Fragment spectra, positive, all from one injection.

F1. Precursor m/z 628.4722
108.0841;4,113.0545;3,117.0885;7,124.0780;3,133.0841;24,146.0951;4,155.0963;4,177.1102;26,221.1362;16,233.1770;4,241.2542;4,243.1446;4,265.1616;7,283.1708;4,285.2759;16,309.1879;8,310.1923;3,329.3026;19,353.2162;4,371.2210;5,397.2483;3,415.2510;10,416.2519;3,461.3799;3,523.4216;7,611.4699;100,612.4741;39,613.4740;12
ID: Tentative composition C34H66N3O5S+. (p = 0.50). tR 7.3 min.
Ranked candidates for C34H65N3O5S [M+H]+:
  Squalamine, CC(C)C(CCC(C)C1CCC2C3C(O)CC4CC(NCCCNCCCCN)CCC4(C)C3CCC12C)OS(=O)(=O)O, p=0.36
  none of these, p=0.64
Assigned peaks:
  265.1616 C16H25OS+
  285.2759 C18H37O2+
  309.1879 C18H29O2S+
  329.3026 C20H41O3+
  371.2210 C20H35O4S+
  415.2510 C22H39O5S+

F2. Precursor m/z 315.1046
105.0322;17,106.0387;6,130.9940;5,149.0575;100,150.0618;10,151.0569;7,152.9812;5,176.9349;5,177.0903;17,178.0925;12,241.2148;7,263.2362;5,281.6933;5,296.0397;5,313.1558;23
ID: Tentative composition C14H19O8+. May be an in-source fragment. (p = 0.70). tR 7.3 min.
Assigned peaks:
  105.0322 C7H5O+
  149.0575 C9H9O2+
  177.0903 C11H13O2+

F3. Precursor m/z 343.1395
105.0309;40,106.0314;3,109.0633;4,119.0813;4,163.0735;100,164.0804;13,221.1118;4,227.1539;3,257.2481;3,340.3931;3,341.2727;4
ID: Tentative composition C16H23O8+. A better scan would help confirm this. (p = 0.72). tR 8.9 min.
Assigned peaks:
  163.0735 C10H11O2+

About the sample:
Species: Homo sapiens
MS platform: maXis
Preparation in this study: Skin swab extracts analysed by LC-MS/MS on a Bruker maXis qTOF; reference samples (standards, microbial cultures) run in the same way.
Sample: material: skin swab
Dataset: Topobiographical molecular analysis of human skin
